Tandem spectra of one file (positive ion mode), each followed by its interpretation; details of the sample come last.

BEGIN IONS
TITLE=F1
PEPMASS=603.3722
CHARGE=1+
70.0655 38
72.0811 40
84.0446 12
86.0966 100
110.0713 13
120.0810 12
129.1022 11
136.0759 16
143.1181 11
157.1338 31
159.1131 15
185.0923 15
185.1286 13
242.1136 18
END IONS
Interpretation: Fragment formulas: 86.0966 C5H12N+, 72.0811 C4H10N+, 70.0655 C4H8N+. Ion formula probably C27H51N6O9+. Confidence 0.62. RT 3.1 min.

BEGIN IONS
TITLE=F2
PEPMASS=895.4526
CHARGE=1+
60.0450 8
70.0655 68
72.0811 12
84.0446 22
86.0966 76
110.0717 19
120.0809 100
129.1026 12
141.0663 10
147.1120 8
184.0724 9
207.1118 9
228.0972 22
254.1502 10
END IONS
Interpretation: By mass alone: 141.0663 C6H9N2O2+, 129.1026 C6H13N2O+, 120.0809 C8H10N+, 86.0966 C5H12N+, 84.0446 C4H6NO+, 72.0811 C4H10N+, 70.0655 C4H8N+, 60.0450 C2H6NO+. RT 3.1 min.

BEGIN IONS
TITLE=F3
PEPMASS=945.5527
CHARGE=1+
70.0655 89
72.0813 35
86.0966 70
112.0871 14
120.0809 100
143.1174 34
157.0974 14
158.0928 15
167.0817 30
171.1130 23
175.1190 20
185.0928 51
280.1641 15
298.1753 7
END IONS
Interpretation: Fragments: 120.0809 C8H10N+, 70.0655 C4H8N+. Ion C44H73N12O11+, likely [M+H]+ of C44H72N12O11; structure open. Confidence 0.79. RT 3.1 min.

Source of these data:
Organism: Mus musculus
Acquired on: Q Exactive
Study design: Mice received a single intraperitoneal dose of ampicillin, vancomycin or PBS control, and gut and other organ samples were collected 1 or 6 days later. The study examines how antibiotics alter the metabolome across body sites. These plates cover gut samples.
Run details: extract: methanol-water (1:1); method: reverse phase C18, positive ESI, Q Exactive; material: caecum
Project: ABX 3D Mouse Plates 1-16
Repository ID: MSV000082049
